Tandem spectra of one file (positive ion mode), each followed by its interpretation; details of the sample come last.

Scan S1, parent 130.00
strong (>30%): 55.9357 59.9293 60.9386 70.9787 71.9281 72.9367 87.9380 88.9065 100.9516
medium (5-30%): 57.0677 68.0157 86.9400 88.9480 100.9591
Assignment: Reads as inorganic or metal-containing ion. (p = 0.80). RT = 21 s

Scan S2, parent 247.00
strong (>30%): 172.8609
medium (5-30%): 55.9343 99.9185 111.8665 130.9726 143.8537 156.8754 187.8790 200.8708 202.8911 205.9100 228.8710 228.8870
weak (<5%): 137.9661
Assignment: Reads as inorganic or metal-containing ion. This scan alone may not settle the call. (p = 0.78). RT = 29 s

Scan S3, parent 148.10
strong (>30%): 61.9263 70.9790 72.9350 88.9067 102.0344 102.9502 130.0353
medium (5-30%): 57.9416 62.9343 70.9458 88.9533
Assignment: Reads as inorganic or metal-containing ion. This scan alone may not settle the call. (p = 0.78). RT = 13 s

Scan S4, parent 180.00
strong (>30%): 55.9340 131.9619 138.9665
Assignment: Reads as inorganic or metal-containing ion. This scan alone may not settle the call. (p = 0.78). RT = 26 s

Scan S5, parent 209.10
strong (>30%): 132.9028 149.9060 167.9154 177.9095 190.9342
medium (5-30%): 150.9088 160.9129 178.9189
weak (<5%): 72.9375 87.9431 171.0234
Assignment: Reads as inorganic or metal-containing ion. (p = 0.80). RT = 5 s

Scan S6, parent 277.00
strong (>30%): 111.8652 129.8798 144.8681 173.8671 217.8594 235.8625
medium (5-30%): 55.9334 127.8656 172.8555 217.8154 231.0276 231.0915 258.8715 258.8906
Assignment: Reads as inorganic or metal-containing ion. (p = 0.80). RT = 14 s

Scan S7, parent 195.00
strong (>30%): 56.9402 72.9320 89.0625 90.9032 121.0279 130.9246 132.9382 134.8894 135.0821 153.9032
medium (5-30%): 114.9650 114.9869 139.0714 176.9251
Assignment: Reads as inorganic or metal-containing ion. This scan alone may not settle the call. (p = 0.78). RT = 4 s

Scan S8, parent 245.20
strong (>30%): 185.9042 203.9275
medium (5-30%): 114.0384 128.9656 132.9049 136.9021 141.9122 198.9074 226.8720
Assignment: Reads as inorganic or metal-containing ion. This scan alone may not settle the call. (p = 0.78). RT = 12 s

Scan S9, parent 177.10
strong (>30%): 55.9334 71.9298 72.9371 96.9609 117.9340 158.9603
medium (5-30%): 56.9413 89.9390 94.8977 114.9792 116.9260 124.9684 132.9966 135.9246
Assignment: Reads as inorganic or metal-containing ion. (p = 0.80). RT = 25 s

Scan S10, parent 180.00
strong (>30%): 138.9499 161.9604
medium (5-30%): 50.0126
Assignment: Reads as inorganic or metal-containing ion. This scan alone may not settle the call. (p = 0.78). RT = 21 s

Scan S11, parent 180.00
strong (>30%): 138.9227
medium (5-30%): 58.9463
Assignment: Reads as inorganic or metal-containing ion. This scan alone may not settle the call. (p = 0.78). RT = 7 s

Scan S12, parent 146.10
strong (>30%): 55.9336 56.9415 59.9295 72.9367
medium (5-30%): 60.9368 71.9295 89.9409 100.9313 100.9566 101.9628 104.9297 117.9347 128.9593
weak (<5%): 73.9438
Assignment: Reads as inorganic or metal-containing ion. (p = 0.80). RT = 6 s

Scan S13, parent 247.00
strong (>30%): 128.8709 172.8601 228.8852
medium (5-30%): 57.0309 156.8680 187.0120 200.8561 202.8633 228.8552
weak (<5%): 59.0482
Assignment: Reads as inorganic or metal-containing ion. (p = 0.80). RT = 5 s

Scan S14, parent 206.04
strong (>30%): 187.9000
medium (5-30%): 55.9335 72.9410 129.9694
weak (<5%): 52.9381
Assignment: Reads as inorganic or metal-containing ion. This scan alone may not settle the call. (p = 0.78). RT = 8 s

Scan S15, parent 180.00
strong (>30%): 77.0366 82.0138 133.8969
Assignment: Reads as inorganic or metal-containing ion. This scan alone may not settle the call. (p = 0.78). RT = 14 s

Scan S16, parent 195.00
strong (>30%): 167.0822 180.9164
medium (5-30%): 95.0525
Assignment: Reads as inorganic or metal-containing ion. This scan alone may not settle the call. (p = 0.78). RT = 9 s

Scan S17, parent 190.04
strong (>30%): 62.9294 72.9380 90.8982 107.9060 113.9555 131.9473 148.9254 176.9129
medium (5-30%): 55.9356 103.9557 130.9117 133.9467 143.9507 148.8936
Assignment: Reads as inorganic or metal-containing ion. This scan alone may not settle the call. (p = 0.78). RT = 15 s

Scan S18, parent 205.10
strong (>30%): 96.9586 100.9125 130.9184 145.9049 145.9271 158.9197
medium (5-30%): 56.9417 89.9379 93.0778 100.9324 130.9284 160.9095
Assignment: Reads as inorganic or metal-containing ion. This scan alone may not settle the call. (p = 0.78). RT = 11 s

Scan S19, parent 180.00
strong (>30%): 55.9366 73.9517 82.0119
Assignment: Reads as inorganic or metal-containing ion. This scan alone may not settle the call. (p = 0.78). RT = 19 s

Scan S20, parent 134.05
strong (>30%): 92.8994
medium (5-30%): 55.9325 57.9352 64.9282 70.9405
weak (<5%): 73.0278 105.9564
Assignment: Reads as inorganic or metal-containing ion. (p = 0.80). RT = 17 s

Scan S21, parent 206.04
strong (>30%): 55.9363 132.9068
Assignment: Reads as inorganic or metal-containing ion. This scan alone may not settle the call. (p = 0.78). RT = 27 s

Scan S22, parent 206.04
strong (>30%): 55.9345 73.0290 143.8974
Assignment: Reads as inorganic or metal-containing ion. This scan alone may not settle the call. (p = 0.78). RT = 20 s

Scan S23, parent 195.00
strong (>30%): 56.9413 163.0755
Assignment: Reads as inorganic or metal-containing ion. This scan alone may not settle the call. (p = 0.78). RT = 2 s

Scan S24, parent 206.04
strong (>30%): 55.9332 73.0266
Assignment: Reads as inorganic or metal-containing ion. This scan alone may not settle the call. (p = 0.78). RT = 24 s

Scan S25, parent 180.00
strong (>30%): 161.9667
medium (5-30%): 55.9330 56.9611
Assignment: Reads as inorganic or metal-containing ion. This scan alone may not settle the call. (p = 0.78). RT = 23 s

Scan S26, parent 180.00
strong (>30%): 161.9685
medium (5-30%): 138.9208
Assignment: Reads as inorganic or metal-containing ion. This scan alone may not settle the call. (p = 0.78). RT = 11 s

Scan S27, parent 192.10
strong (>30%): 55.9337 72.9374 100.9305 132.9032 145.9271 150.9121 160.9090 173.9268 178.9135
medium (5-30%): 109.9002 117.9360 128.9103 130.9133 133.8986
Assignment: Reads as inorganic or metal-containing ion. (p = 0.80). RT = 20 s

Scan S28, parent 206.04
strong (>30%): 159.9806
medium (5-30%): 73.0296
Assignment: Reads as inorganic or metal-containing ion. This scan alone may not settle the call. (p = 0.78). RT = 17 s

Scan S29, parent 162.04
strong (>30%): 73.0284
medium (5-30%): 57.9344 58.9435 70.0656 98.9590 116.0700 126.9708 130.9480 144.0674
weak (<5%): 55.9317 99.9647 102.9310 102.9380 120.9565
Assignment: No confident match or formula. RT = 3 s

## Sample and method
Species: Mus musculus
Instrument: ABI Sciex 5600 TripleTOF
Treatment: untreated control
Material: serum
Genotype: wild type
This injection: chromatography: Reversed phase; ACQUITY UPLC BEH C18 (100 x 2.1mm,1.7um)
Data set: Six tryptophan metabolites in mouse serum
